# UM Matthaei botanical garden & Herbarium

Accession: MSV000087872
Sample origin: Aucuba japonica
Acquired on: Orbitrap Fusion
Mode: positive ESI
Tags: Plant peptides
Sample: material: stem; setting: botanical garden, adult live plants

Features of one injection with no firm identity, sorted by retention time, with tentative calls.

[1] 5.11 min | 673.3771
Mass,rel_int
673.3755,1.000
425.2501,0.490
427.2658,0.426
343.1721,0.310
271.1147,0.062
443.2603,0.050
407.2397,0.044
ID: Not annotated.

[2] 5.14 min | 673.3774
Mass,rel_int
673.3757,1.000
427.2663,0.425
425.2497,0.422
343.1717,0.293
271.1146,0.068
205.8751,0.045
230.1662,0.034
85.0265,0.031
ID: Unassigned.

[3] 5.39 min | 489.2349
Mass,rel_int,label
489.2336,1.000,C24H33N4O7+ (precursor)
419.2290,0.633,C21H31N4O5+ (C3H2O2 lost)
183.1490,0.622,C10H19N2O+
320.1595,0.469,
228.1702,0.387,C11H22N3O2+
251.1017,0.310,
461.2381,0.271,
362.1690,0.260,
471.2207,0.239,
443.2277,0.238,
316.1661,0.234,C17H22N3O3+
444.2143,0.159,C23H30N3O6+ (CH3NO lost)
181.1331,0.135,C10H17N2O+
211.1433,0.128,
72.0814,0.120,C4H10N+
426.2033,0.111,C23H28N3O5+ (CH5NO2 lost)
274.1543,0.109,
330.1430,0.072,C14H22N2O7+•
129.1020,0.065,C6H13N2O+
409.1067,0.054,
331.0638,0.053,
235.9432,0.049,
164.1001,0.044,
ID: Best ion formula, uncertain: C24H33N4O7+. This spectrum alone may not be enough to confirm it. Confidence 0.54.
Possible structures for C24H32N4O7 [M+H]+ (probability): Cepaciachelin, NCCCCNC(=O)C(CCCCNC(=O)c1cccc(O)c1O)NC(=O)c1cccc(O)c1O (0.32); other (0.68)

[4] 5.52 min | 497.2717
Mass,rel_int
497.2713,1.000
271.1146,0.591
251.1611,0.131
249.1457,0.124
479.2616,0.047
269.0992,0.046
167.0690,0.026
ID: Tentative formulas, best first: C21H41N2O11+ (88% of fragment height).

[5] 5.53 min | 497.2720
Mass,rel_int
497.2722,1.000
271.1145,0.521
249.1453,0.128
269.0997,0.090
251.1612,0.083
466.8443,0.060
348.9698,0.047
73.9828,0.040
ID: Unassigned.

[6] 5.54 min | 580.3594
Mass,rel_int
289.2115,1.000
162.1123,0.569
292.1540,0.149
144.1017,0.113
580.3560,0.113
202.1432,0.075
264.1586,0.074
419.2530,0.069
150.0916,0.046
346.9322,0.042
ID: Tentative formulas, best first: C30H50N3O8+ (79% of fragment height).

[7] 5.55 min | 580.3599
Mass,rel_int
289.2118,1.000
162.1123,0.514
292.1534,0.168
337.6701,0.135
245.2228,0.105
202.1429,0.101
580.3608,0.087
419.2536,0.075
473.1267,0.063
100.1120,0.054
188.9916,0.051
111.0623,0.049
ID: By mass alone: 100.1120 C6H14N+. Tentative formulas, best first: C30H50N3O8+ (73% of fragment height).

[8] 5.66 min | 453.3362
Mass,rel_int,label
453.3367,1.000,C30H45O3+ (precursor)
201.1633,0.396,
215.1787,0.276,
189.1636,0.272,C14H21+
203.1791,0.258,C15H23+
95.0858,0.212,C7H11+
109.1013,0.200,C8H13+
407.3309,0.192,C29H43O+ (CH2O2 lost)
119.0857,0.179,C9H11+
187.1484,0.155,C14H19+
175.1477,0.150,C13H19+
147.1169,0.131,C11H15+
145.1012,0.126,C11H13+
135.1169,0.115,C10H15+
173.1326,0.113,C13H17+
159.1165,0.112,C12H15+
435.3253,0.099,C30H43O2+ (H2O lost)
107.0859,0.098,C8H11+
133.1011,0.094,C10H13+
161.1329,0.092,C12H17+
121.1014,0.091,C9H13+
149.1322,0.087,C11H17+
123.1166,0.083,C9H15+
81.0706,0.083,C6H9+
217.1949,0.080,C16H25+
199.1477,0.074,C15H19+
177.1636,0.067,C13H21+
205.1585,0.066,C14H21O+
229.1956,0.057,C17H25+
105.0703,0.056,C8H9+
389.3219,0.052,C29H41+ (CH2O2 + H2O lost)
191.1796,0.048,C14H23+
185.1317,0.047,
131.0862,0.042,C10H11+
189.1275,0.041,C13H17O+
93.0702,0.040,C7H9+
ID: The ion is C30H45O3+. Likely class: Prenol lipids. Confidence 1.00.

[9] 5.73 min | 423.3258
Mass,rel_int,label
423.3259,1.000,C29H43O2+ (precursor)
405.3143,0.431,C29H41O+ (H2O lost)
229.1584,0.233,C16H21O+
231.1743,0.215,C16H23O+
187.1479,0.196,C14H19+
211.1473,0.175,
109.1014,0.170,C8H13+
191.1427,0.167,C13H19O+
185.1319,0.167,
283.2054,0.161,C20H27O+
201.1634,0.150,C15H21+
203.1428,0.144,C14H19O+
173.1320,0.142,C13H17+
95.0857,0.131,C7H11+
171.1160,0.127,
199.1475,0.125,
107.0856,0.118,C8H11+
175.1481,0.118,C13H19+
161.1324,0.115,C12H17+
145.1013,0.112,C11H13+
121.1012,0.107,C9H13+
217.1586,0.101,C15H21O+
147.1166,0.101,C11H15+
163.1480,0.101,C12H19+
393.3142,0.099,C28H41O+ (CH2O lost)
149.1324,0.097,C11H17+
133.1014,0.097,C10H13+
135.1169,0.094,C10H15+
213.1640,0.092,C16H21+
189.1637,0.090,C14H21+
159.1167,0.088,C12H15+
271.2052,0.088,C19H27O+
219.1739,0.085,C15H23O+
387.3038,0.084,C29H39+ (2 H2O lost)
265.1950,0.082,C20H25+
119.0855,0.082,C9H11+
ID: Best ion formula, uncertain: C29H43O2+. Confidence 0.86.

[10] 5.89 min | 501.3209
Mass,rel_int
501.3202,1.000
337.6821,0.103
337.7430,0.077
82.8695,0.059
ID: Best ion formula, uncertain: C30H45O6+.

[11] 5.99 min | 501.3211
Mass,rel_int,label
501.3205,1.000,C30H45O6+ (precursor)
249.1477,0.134,
455.3156,0.106,C29H43O4+ (CH2O2 lost)
233.1537,0.089,C15H21O2+
205.1591,0.076,C14H21O+
189.1642,0.068,C14H21+
337.6870,0.065,
187.1477,0.057,C14H19+
119.0855,0.048,C9H11+
203.1427,0.045,C14H19O+
191.1432,0.040,C13H19O+
425.3082,0.039,C28H41O3+ (C2H4O3 lost)
221.1528,0.038,
437.2989,0.037,
428.4538,0.035,
251.1628,0.035,
416.1489,0.031,
95.0858,0.025,C7H11+
122.8412,0.023,
107.8545,0.022,
97.9576,0.022,
ID: The ion is C30H45O6+. Confidence 0.93.

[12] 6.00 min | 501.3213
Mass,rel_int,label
501.3213,1.000,C30H45O6+ (precursor)
233.1529,0.118,
249.1470,0.104,
455.3159,0.086,C29H43O4+ (CH2O2 lost)
189.1634,0.075,C14H21+
205.1590,0.069,C14H21O+
437.3094,0.057,
187.1480,0.056,C14H19+
203.1429,0.051,C14H19O+
337.6601,0.046,
425.3070,0.043,C28H41O3+ (C2H4O3 lost)
219.1383,0.039,C14H19O2+
337.6967,0.038,
119.0857,0.038,C9H11+
483.3147,0.038,
191.1433,0.035,C13H19O+
193.1591,0.032,C13H21O+
221.1535,0.032,C14H21O2+
161.1315,0.031,
185.1315,0.029,
293.7402,0.026,
251.1645,0.025,C15H23O3+
207.1743,0.024,C14H23O+
428.4261,0.024,
141.1603,0.024,
372.1836,0.023,
239.0837,0.023,
ID: The ion is C30H45O6+. Confidence 0.96.

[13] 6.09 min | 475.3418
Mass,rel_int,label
221.1531,1.000,C14H21O2+
475.3410,0.562,C29H47O5+ (precursor)
161.1321,0.470,C12H17+
203.1428,0.209,C14H19O+
313.2154,0.181,
191.1064,0.166,C12H15O2+
331.2258,0.154,
193.1220,0.115,C12H17O2+
155.1431,0.108,C10H19O+
95.0858,0.106,C7H11+
349.2365,0.098,C21H33O4+
289.2147,0.093,
111.0806,0.089,C7H11O+
439.3215,0.083,C29H43O3+ (2 H2O lost)
295.2048,0.076,
133.1014,0.068,C10H13+
81.0704,0.065,C6H9+
127.1116,0.059,C8H15O+
159.1171,0.047,C12H15+
139.0754,0.046,C8H11O2+
175.1468,0.046,
105.0703,0.044,C8H9+
329.2474,0.043,C22H33O2+
129.0910,0.042,C7H13O2+
ID: The ion is C29H47O5+. A better scan would help confirm this. Confidence 0.93.

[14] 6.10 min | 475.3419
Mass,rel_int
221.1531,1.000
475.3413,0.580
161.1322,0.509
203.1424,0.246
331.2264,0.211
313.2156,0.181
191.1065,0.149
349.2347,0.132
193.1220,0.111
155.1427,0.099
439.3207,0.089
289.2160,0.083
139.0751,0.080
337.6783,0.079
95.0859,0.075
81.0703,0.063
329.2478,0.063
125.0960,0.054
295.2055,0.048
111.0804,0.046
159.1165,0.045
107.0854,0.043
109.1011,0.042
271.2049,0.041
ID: The ion is C29H47O5+. A better scan would help confirm this.

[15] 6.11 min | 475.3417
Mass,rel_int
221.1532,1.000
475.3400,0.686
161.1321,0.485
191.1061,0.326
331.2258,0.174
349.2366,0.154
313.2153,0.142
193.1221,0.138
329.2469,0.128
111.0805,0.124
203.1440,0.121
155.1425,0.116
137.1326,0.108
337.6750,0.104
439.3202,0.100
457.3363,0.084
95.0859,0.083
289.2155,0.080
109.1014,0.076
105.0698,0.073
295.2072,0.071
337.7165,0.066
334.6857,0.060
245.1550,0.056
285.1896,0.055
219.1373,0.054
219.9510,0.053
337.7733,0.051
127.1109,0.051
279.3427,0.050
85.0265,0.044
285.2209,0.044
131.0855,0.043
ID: By mass alone: 137.1326 C10H17+, 109.1014 C8H13+, 105.0698 C8H9+, 95.0859 C7H11+.

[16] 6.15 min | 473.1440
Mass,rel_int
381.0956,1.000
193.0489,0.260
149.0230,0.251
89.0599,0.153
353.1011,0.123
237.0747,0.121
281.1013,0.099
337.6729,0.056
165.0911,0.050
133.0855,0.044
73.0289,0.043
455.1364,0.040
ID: Best ion formula, uncertain: C24H25O10+. May be an in-source fragment.
